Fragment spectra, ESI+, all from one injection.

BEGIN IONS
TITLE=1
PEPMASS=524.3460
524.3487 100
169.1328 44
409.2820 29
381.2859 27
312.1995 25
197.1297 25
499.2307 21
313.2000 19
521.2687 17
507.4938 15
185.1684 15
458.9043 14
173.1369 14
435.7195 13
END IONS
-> Ion formula C26H46N5O6+; adduct and structure open. This scan alone may not settle the call. Observed at 3.8 min.

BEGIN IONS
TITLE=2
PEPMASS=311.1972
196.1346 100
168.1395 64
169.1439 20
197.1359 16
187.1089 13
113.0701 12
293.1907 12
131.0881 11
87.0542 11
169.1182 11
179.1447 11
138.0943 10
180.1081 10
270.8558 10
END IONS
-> Best ion formula, uncertain: C16H27N2O4+. (p = 0.59). Observed at 3.5 min.
Assigned peaks: 87.0542 C3H7N2O+; 113.0701 C5H9N2O+; 168.1395 C10H18NO+; 179.1447 C12H19O+; 187.1089 C8H15N2O3+; 196.1346 C11H18NO2+

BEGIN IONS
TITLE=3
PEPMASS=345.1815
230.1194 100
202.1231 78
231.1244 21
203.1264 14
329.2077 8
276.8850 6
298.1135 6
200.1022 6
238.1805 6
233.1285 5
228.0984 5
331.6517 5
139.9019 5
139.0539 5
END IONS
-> Ion C19H25N2O4+, likely [M+H]+ of C19H24N2O4; structure open. (p = 0.70). Observed at 3.8 min.
Assigned peaks: 139.0539 C11H7+; 202.1231 C13H16NO+; 230.1194 C14H16NO2+
Chance of each structure for C19H24N2O4 [M+H]+: CC(C)C(NC(=O)C=Cc1ccccc1)C(=O)N1CCCC1C(=O)O: 16%; O=C(O)C1CCCN1C(=O)C1CCCN1C(=O)CCc1ccccc1 (in silico): 7%; not listed: 77%

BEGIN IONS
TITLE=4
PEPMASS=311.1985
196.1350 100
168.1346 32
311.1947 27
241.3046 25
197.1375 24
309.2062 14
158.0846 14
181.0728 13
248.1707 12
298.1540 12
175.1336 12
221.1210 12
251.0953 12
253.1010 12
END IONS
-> Ion C16H27N2O4+, likely [M+H]+ of C16H26N2O4; structure open. This scan alone may not settle the call. (p = 0.75). Observed at 3.5 min.
Assigned peaks: 175.1336 C9H19O3+; 196.1350 C11H18NO2+; 311.1947 precursor

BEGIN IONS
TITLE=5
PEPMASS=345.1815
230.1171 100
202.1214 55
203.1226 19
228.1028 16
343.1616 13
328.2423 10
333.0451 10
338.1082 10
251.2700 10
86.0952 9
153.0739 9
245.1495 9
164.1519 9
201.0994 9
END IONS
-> Best ion formula, uncertain: C19H25N2O4+. (p = 0.69). Observed at 3.8 min.
Assigned peaks: 86.0952 C5H12N+; 202.1214 C13H16NO+; 228.1028 C14H14NO2+; 230.1171 C14H16NO2+; 245.1495 C11H21N2O4+

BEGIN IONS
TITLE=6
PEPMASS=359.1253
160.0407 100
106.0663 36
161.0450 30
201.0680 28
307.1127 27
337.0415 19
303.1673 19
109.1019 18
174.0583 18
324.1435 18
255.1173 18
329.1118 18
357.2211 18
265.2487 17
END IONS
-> Small ions: 109.1019 C8H13+. No formula scored well. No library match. Observed at 3.5 min.

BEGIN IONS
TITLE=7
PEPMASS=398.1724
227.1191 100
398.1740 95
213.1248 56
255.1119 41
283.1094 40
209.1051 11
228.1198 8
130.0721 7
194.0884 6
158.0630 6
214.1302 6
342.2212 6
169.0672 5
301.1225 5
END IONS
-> Ion C21H24N3O5+, likely [M+H]+ of C21H23N3O5; structure open. (p = 0.80). Observed at 3.5 min.
Assigned peaks: 213.1248 C10H17N2O3+; 227.1191 C14H15N2O+; 255.1119 C15H15N2O2+; 283.1094 C16H15N2O3+; 398.1740 precursor
Chance of each structure for C21H23N3O5 [M+H]+: O=C(Cc1c[nH]c2ccccc12)C(=O)N1CCCC1C(=O)N1CCCC1C(=O)O (in silico): 21%; not listed: 79%

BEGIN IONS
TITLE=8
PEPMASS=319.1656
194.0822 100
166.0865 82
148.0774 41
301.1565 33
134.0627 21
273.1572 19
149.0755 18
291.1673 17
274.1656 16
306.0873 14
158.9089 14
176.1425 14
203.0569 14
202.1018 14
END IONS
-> Losses from the precursor: H2O to 301.1565. No formula scored well. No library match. Observed at 3.5 min.

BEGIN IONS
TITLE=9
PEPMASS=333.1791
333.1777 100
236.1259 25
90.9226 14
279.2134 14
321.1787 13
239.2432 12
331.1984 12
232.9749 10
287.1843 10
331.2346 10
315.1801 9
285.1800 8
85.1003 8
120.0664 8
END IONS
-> Best ion formula, uncertain: C16H26N2NaO4+. This scan alone may not settle the call. Observed at 3.6 min.

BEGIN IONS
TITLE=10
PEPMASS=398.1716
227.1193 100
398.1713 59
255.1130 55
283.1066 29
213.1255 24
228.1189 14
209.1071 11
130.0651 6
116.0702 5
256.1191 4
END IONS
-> Ion C21H24N3O5+, likely [M+H]+ of C21H23N3O5; structure open. (p = 0.83). Observed at 3.4 min.
Assigned peaks: 116.0702 C5H10NO2+; 130.0651 C9H8N+; 209.1071 C14H13N2+; 227.1193 C14H15N2O+; 255.1130 C15H15N2O2+; 283.1066 C16H15N2O3+; 398.1713 precursor
Chance of each structure for C21H23N3O5 [M+H]+: O=C(Cc1c[nH]c2ccccc12)C(=O)N1CCCC1C(=O)N1CCCC1C(=O)O (in silico): 21%; not listed: 79%

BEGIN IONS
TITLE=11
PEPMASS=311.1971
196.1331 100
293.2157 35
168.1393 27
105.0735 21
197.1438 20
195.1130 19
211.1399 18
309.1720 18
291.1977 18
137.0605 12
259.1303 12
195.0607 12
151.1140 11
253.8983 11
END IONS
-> Best ion formula, uncertain: C16H27N2O4+. This scan alone may not settle the call. Much of the strong signal is not assigned to this ion. Observed at 3.6 min.

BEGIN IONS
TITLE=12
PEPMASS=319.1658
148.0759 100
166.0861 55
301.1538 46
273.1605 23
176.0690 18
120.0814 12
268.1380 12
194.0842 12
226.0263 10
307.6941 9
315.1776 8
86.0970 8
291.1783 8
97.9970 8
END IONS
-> Best ion formula, uncertain: C17H23N2O4+. (p = 0.65). Observed at 3.5 min.
Assigned peaks: 86.0970 C5H12N+; 120.0814 C8H10N+; 148.0759 C9H10NO+; 166.0861 C9H12NO2+; 176.0690 C10H10NO2+; 273.1605 C16H21N2O2+ loss of CH2O2; 301.1538 C17H21N2O3+ loss of H2O
Chance of each structure for C17H22N2O4 [M+H]+: CCc1c(Cc2[nH]c(C(=O)O)c(C)c2CC)[nH]c(C(=O)O)c1C: 14%; not listed: 86%

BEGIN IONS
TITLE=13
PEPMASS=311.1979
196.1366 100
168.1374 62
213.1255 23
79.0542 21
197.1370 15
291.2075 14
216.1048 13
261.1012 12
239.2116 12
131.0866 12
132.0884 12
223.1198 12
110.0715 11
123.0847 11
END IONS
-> Best ion formula, uncertain: C16H27N2O4+. This scan alone may not settle the call. Much of the strong signal is not assigned to this ion. Observed at 3.6 min.

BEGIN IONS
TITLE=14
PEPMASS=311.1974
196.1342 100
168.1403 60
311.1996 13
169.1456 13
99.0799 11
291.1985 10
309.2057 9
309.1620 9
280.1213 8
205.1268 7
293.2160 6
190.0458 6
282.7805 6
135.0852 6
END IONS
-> Ion C16H27N2O4+, likely [M+H]+ of C16H26N2O4; structure open. Likely class: Carboxylic acids and derivatives. (p = 0.76). Observed at 3.5 min.
Assigned peaks: 99.0799 C6H11O+; 196.1342 C11H18NO2+; 311.1996 precursor
Chance of each structure for C16H26N2O4 [M+H]+: CC(C)(C)CC(=O)N1CCCC1C(=O)N1CCC(C(=O)O)C1: 13%; CCCCCC(=O)N1CCCC1C(=O)N1CCCC1C(=O)O (in silico): 6%; not listed: 81%

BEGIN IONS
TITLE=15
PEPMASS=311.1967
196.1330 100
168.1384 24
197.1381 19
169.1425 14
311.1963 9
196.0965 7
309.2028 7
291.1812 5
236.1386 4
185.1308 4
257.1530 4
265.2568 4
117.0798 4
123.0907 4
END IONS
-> Ion C16H27N2O4+, likely [M+H]+ of C16H26N2O4; structure open. Likely class: Carboxylic acids and derivatives. (p = 0.77). Observed at 3.6 min.
Assigned peaks: 123.0907 C7H11N2+; 168.1384 C10H18NO+; 185.1308 C14H17+; 196.0965 C10H14NO3+; 196.1330 C11H18NO2+; 311.1963 precursor
Chance of each structure for C16H26N2O4 [M+H]+: CC(C)(C)CC(=O)N1CCCC1C(=O)N1CCC(C(=O)O)C1: 13%; CCCCCC(=O)N1CCCC1C(=O)N1CCCC1C(=O)O (in silico): 6%; not listed: 81%

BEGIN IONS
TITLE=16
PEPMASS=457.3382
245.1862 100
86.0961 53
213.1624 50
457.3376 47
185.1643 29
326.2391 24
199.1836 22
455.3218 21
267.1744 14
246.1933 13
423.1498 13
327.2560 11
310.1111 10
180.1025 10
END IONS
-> Best ion formula, uncertain: C23H45N4O5+. (p = 0.57). Observed at 3.5 min.
Assigned peaks: 86.0961 C5H12N+; 180.1025 C10H14NO2+; 185.1643 C10H21N2O+; 213.1624 C16H21+; 245.1862 C12H25N2O3+; 457.3376 precursor

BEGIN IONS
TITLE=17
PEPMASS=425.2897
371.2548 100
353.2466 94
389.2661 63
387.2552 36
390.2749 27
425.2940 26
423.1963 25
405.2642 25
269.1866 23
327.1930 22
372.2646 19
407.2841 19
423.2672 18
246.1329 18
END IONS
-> Best ion formula, uncertain: C24H41O6+. Likely class: Steroids and steroid derivatives. (p = 0.61). Observed at 3.7 min.
Assigned peaks: 327.1930 C21H27O3+ loss of C3H14O3; 353.2466 C24H33O2+ loss of H8O4; 371.2548 C24H35O3+ loss of 3 H2O; 389.2661 C24H37O4+ loss of 2 H2O; 425.2940 precursor

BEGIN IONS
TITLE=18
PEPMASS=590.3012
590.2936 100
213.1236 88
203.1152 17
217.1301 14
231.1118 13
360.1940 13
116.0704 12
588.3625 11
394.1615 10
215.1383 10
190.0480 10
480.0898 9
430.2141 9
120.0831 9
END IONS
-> Ion C29H44N5O6S+, likely [M+H]+ of C29H43N5O6S; structure open. Likely class: Polypeptides. This scan alone may not settle the call. (p = 0.90). Observed at 3.6 min.
Assigned peaks: 116.0704 C5H10NO2+; 120.0831 C5H14NS+; 213.1236 C10H17N2O3+; 215.1383 C10H19N2O3+; 217.1301 C8H17N4O3+; 231.1118 C13H15N2O2+; 394.1615 C23H24NO5+; 590.2936 precursor
Chance of each structure for C29H43N5O6S [M+H]+: CSCCC(NC(=O)C(N)C(C)C)C(=O)NC(Cc1ccccc1)C(=O)N1CCCC1C(=O)N1CCCC1C(=O)O (in silico): 16%; not listed: 84%

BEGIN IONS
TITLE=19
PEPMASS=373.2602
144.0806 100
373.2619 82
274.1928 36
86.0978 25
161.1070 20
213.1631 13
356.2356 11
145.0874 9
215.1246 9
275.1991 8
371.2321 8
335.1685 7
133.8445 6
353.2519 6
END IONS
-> Losses from the precursor: NH3 to 356.2356. Candidate ion formulas, none certain: C21H33N4O2+ 0.78; C19H38N2O3P+ 0.12. Under C21H33N4O2+: peaks explained: 356.2356 C21H30N3O2+, 274.1928 C16H24N3O+, 213.1631 C16H21+, 161.1070 C10H13N2+, 144.0806 C10H10N+, 86.0978 C5H12N+. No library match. Observed at 3.6 min.

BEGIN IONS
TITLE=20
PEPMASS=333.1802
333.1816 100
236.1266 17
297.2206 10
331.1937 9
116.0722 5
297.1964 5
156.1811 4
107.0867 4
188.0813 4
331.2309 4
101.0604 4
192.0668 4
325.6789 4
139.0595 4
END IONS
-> Best ion formula, uncertain: C16H26N2NaO4+. This scan alone may not settle the call. (p = 0.85). Observed at 3.5 min.
Assigned peaks: 101.0604 C5H9O2+; 107.0867 C8H11+; 116.0722 C5H10NO2+; 192.0668 C10H10NO3+; 333.1816 precursor

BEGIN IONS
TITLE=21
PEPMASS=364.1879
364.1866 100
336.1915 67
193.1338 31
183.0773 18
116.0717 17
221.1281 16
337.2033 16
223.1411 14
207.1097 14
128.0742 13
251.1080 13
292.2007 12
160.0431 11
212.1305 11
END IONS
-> Best ion formula, uncertain: C18H26N3O5+. This scan alone may not settle the call. (p = 0.88). Observed at 3.4 min.
Assigned peaks: 116.0717 C5H10NO2+; 183.0773 C8H11N2O3+; 193.1338 C11H17N2O+; 221.1281 C12H17N2O2+; 251.1080 C17H15O2+; 292.2007 C16H26N3O2+ loss of C2O3; 336.1915 C17H26N3O4+ loss of CO; 364.1866 precursor

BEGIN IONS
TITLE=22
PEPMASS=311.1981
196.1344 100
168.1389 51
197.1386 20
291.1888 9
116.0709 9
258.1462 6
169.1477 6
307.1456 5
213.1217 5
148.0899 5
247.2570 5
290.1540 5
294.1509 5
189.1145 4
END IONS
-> Ion C16H27N2O4+, likely [M+H]+ of C16H26N2O4; structure open. (p = 0.77). Observed at 3.6 min.
Assigned peaks: 116.0709 C5H10NO2+; 168.1389 C10H18NO+; 196.1344 C11H18NO2+; 213.1217 C10H17N2O3+ loss of C6H10O; 258.1462 C16H20NO2+ loss of 2 H2O + NH3
Chance of each structure for C16H26N2O4 [M+H]+: CC(C)(C)CC(=O)N1CCCC1C(=O)N1CCC(C(=O)O)C1: 13%; CCCCCC(=O)N1CCCC1C(=O)N1CCCC1C(=O)O (in silico): 6%; not listed: 81%

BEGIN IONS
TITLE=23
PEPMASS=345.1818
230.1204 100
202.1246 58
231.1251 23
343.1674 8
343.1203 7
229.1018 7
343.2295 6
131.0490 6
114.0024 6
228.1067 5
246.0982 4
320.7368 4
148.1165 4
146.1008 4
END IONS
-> Ion formula C19H25N2O4+; adduct and structure open. This scan alone may not settle the call. Much of the strong signal is not assigned to this ion. Observed at 3.8 min.

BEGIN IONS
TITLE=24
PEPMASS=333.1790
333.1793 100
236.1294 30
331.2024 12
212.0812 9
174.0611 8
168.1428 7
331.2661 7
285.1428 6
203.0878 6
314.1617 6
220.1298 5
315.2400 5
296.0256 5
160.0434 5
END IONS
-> Best ion formula, uncertain: C16H26N2NaO4+. This scan alone may not settle the call. Observed at 3.5 min.

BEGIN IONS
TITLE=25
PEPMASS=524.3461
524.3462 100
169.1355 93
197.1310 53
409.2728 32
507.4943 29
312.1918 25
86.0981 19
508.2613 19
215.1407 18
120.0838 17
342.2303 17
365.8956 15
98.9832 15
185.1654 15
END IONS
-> Best ion formula, uncertain: C26H46N5O6+. This scan alone may not settle the call. Observed at 3.8 min.

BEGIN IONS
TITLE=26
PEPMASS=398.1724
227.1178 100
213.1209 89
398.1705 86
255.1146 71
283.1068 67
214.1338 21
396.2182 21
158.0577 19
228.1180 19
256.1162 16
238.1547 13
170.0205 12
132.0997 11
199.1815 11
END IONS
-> Ion C21H24N3O5+, likely [M+H]+ of C21H23N3O5; structure open. This scan alone may not settle the call. (p = 0.79). Observed at 3.5 min.
Assigned peaks: 170.0205 C5H4N3O4+; 214.1338 C13H16N3+; 227.1178 C14H15N2O+; 283.1068 C16H15N2O3+; 398.1705 precursor
Chance of each structure for C21H23N3O5 [M+H]+: O=C(Cc1c[nH]c2ccccc12)C(=O)N1CCCC1C(=O)N1CCCC1C(=O)O (in silico): 15%; not listed: 85%

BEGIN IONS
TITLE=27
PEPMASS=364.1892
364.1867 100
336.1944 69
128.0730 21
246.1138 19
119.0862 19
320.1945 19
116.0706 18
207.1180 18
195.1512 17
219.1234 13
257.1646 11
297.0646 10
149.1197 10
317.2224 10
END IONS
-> Best ion formula, uncertain: C18H26N3O5+. This scan alone may not settle the call. (p = 0.87). Observed at 3.4 min.
Assigned peaks: 116.0706 C5H10NO2+; 119.0862 C9H11+; 195.1512 C11H19N2O+; 207.1180 C16H15+; 219.1234 C10H19O5+; 246.1138 C14H16NO3+; 257.1646 C16H21N2O+; 320.1945 C17H26N3O3+ loss of CO2; 336.1944 C17H26N3O4+ loss of CO; 364.1867 precursor

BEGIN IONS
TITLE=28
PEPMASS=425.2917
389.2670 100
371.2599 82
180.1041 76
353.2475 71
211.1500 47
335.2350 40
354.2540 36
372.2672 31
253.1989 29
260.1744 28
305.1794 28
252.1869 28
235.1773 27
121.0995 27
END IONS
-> Best ion formula, uncertain: C24H41O6+. Observed at 3.4 min.

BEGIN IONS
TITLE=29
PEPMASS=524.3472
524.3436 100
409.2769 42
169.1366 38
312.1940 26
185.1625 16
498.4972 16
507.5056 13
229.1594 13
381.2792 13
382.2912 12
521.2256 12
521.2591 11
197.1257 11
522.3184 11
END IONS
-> Tentatively CC(C)CC(NC(=O)C(N)C(C)C)C(=O)N1CCCC1C(=O)NC(C(=O)N1CCCC1C(=O)O)C(C)C or a related isomer (C26H45N5O6, [M+H]+). This scan alone may not settle the call. (p = 0.51). Observed at 3.8 min.
Assigned peaks: 197.1257 C5H17N4O4+; 229.1594 C16H21O+; 312.1940 C15H26N3O4+; 409.2769 C21H37N4O4+; 524.3436 precursor
Chance of each structure for C26H45N5O6 [M+H]+: CC(C)CC(NC(=O)C(N)C(C)C)C(=O)N1CCCC1C(=O)NC(C(=O)N1CCCC1C(=O)O)C(C)C: 36%; CCC(C)C(NC(=O)C(N)C(C)C)C(=O)N1CCCC1C(=O)NC(C(=O)N1CCCC1C(=O)O)C(C)C (in silico): 4%; not listed: 60%

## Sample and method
Sample origin: Mus musculus
Acquired on: maXis
Study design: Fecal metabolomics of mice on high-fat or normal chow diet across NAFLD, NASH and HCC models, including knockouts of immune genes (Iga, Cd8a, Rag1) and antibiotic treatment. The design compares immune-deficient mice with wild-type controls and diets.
Genotype: Cd8a knockout
Health: FVB NASH driven HCC, CD8ko
Time: 6 months
Antibiotics: none
Material: feces
Treatment: high-fat diet
Extract: ethanol-water (9:1)
Method: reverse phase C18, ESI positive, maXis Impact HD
Strain: B6
Title: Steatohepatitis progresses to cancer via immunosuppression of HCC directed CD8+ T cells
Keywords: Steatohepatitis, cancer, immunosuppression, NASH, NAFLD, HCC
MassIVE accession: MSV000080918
